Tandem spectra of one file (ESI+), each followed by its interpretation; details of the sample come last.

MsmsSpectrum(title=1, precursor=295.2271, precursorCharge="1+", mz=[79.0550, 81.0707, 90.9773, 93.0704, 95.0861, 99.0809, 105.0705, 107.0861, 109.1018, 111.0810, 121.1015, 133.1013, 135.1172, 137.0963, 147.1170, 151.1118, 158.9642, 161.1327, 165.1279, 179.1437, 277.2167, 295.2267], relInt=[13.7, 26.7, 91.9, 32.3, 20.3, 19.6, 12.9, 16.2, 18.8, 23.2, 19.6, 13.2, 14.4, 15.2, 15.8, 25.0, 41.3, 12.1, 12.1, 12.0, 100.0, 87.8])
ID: C18H31O3+; most likely C18H30O3 as [M+H]+. No structure assigned. (p = 0.81). RT 7.1 min.
Peak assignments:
m/z 79.0550 C6H7+
m/z 81.0707 C6H9+
m/z 93.0704 C7H9+
m/z 95.0861 C7H11+
m/z 99.0809 C6H11O+ (C12H20O2 lost)
m/z 105.0705 C8H9+ (C10H22O3 lost)
m/z 107.0861 C8H11+ (C10H20O3 lost)
m/z 109.1018 C8H13+ (C10H18O3 lost)
m/z 111.0810 C7H11O+ (C11H20O2 lost)
m/z 121.1015 C9H13+ (C9H18O3 lost)
m/z 133.1013 C10H13+ (C8H18O3 lost)
m/z 135.1172 C10H15+ (C8H16O3 lost)
m/z 137.0963 C9H13O+ (C9H18O2 lost)
m/z 147.1170 C11H15+ (C7H16O3 lost)
m/z 151.1118 C10H15O+ (C8H16O2 lost)
m/z 161.1327 C12H17+ (C6H14O3 lost)
m/z 165.1279 C11H17O+ (C7H14O2 lost)
m/z 179.1437 C12H19O+ (C6H12O2 lost)
m/z 277.2167 C18H29O2+ (H2O lost)
m/z 295.2267 precursor

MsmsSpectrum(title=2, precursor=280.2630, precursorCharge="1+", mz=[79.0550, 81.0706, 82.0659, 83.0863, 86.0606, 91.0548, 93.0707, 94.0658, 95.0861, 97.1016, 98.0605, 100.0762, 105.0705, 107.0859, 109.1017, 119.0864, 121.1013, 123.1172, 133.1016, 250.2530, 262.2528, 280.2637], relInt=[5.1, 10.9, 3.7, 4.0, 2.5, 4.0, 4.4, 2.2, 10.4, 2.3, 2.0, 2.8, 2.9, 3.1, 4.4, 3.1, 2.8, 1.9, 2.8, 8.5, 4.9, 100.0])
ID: Tentatively the lipid SPB 18:2;O2 (C18H35NO2, [M+H-H2O]+). (p = 0.61). RT 8.8 min.
Peak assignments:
m/z 79.0550 C6H7+
m/z 81.0706 C6H9+ (C12H25NO lost)
m/z 82.0659 C5H8N+ (C13H26O lost)
m/z 83.0863 C6H11+ (C12H23NO lost)
m/z 86.0606 C4H8NO+ (C14H26 lost)
m/z 91.0548 C7H7+ (C11H27NO lost)
m/z 93.0707 C7H9+ (C11H25NO lost)
m/z 94.0658 C6H8N+ (C12H26O lost)
m/z 95.0861 C7H11+ (C11H23NO lost)
m/z 97.1016 C7H13+ (C11H21NO lost)
m/z 98.0605 C5H8NO+ (C13H26 lost)
m/z 100.0762 C5H10NO+ (C13H24 lost)
m/z 105.0705 C8H9+ (C10H25NO lost)
m/z 107.0859 C8H11+ (C10H23NO lost)
m/z 109.1017 C8H13+ (C10H21NO lost)
m/z 119.0864 C9H11+ (C9H23NO lost)
m/z 121.1013 C9H13+ (C9H21NO lost)
m/z 123.1172 C9H15+ (C9H19NO lost)
m/z 133.1016 C10H13+ (C8H21NO lost)
m/z 250.2530 C17H32N+ (CH2O lost)
m/z 262.2528 C18H32N+ (H2O lost)
m/z 280.2637 precursor

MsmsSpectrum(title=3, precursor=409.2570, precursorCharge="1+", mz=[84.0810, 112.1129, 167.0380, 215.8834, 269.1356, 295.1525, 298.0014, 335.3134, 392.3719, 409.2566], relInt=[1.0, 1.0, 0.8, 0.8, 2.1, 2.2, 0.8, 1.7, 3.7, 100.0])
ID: Fragments with one fitting formula: 112.1129 C7H14N+, 84.0810 C5H10N+. Commonly read as 84.0810 (lysine or pipecolate immonium), though other structures fit. RT 8.1 min.

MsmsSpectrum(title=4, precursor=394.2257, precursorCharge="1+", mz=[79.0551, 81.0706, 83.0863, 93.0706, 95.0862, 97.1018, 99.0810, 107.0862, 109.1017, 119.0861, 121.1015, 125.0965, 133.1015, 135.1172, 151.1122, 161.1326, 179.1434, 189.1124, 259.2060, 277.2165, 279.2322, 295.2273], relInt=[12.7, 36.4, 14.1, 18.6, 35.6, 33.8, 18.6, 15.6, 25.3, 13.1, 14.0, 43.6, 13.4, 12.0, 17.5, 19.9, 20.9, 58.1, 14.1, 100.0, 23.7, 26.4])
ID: C18H36NO6S+; most likely C18H32O6S as [M+NH4]+. No structure assigned. This scan alone may not settle the call. (p = 0.83). RT 6.7 min.
Peak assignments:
m/z 79.0551 C6H7+
m/z 81.0706 C6H9+
m/z 83.0863 C6H11+
m/z 93.0706 C7H9+
m/z 95.0862 C7H11+
m/z 97.1018 C7H13+
m/z 99.0810 C6H11O+
m/z 107.0862 C8H11+
m/z 109.1017 C8H13+
m/z 119.0861 C9H11+
m/z 121.1015 C9H13+
m/z 125.0965 C8H13O+
m/z 133.1015 C10H13+
m/z 135.1172 C10H15+
m/z 151.1122 C10H15O+
m/z 161.1326 C12H17+
m/z 179.1434 C12H19O+
m/z 189.1124 C9H17O4+
m/z 295.2273 C18H31O3+ (H5NO3S lost)

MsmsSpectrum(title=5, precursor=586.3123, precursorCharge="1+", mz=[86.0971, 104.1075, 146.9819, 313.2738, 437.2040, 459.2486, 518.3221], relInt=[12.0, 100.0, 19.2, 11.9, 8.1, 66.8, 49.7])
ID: Candidate ion formulas, none certain: C27H50NNaO9P+ 0.17. Fragments with one fitting formula: 104.1075 C5H14NO+, 86.0971 C5H12N+. Commonly read as 104.1075 (choline), though other structures fit. RT 9.4 min.

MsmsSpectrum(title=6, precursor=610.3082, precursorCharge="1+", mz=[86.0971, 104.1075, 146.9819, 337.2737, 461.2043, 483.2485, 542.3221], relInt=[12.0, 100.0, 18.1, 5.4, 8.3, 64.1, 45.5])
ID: Fragments with one fitting formula: 104.1075 C5H14NO+, 86.0971 C5H12N+. Commonly read as 104.1075 (choline), though other structures fit. RT 9.2 min.

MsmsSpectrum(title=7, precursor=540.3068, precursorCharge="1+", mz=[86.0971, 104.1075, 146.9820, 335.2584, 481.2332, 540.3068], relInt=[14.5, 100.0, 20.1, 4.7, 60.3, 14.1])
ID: C26H48NNaO7P+; most likely C26H48NO7P as [M+Na]+. No structure assigned. Class: Glycerophospholipids. (p = 0.99). RT 8.9 min.
Peak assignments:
m/z 86.0971 C5H12N+
m/z 104.1075 C5H14NO+
m/z 146.9820 C2H5NaO4P+
m/z 481.2332 C23H39NaO7P+ (C3H9N lost)
m/z 540.3068 precursor

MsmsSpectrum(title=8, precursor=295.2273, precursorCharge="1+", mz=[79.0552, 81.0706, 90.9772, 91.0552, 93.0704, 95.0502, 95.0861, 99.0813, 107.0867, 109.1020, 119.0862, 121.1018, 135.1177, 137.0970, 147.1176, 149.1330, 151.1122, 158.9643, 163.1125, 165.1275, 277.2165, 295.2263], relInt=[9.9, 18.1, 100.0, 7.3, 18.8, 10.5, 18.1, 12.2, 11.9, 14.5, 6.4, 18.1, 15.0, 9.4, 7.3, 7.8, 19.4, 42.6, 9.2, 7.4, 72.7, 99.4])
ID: Composition C18H31O3+; not identified further. (p = 1.00). RT 7.9 min.
Peak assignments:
m/z 79.0552 C6H7+
m/z 81.0706 C6H9+
m/z 91.0552 C7H7+
m/z 93.0704 C7H9+
m/z 95.0502 C6H7O+
m/z 95.0861 C7H11+
m/z 99.0813 C6H11O+ (C12H20O2 lost)
m/z 107.0867 C8H11+ (C10H20O3 lost)
m/z 109.1020 C8H13+ (C10H18O3 lost)
m/z 119.0862 C9H11+ (C9H20O3 lost)
m/z 121.1018 C9H13+ (C9H18O3 lost)
m/z 135.1177 C10H15+ (C8H16O3 lost)
m/z 137.0970 C9H13O+ (C9H18O2 lost)
m/z 147.1176 C11H15+ (C7H16O3 lost)
m/z 149.1330 C11H17+ (C7H14O3 lost)
m/z 151.1122 C10H15O+ (C8H16O2 lost)
m/z 163.1125 C11H15O+ (C7H16O2 lost)
m/z 165.1275 C11H17O+ (C7H14O2 lost)
m/z 277.2165 C18H29O2+ (H2O lost)
m/z 295.2263 precursor

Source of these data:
Organism or sample type: Mus musculus
MS platform: Q Exactive
Preparation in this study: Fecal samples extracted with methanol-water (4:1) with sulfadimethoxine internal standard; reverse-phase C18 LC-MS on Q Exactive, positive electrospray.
Run details: extract: methanol-water (4:1); health: healthy; method: C18 reverse phase, positive ESI, Q Exactive; material: feces
Data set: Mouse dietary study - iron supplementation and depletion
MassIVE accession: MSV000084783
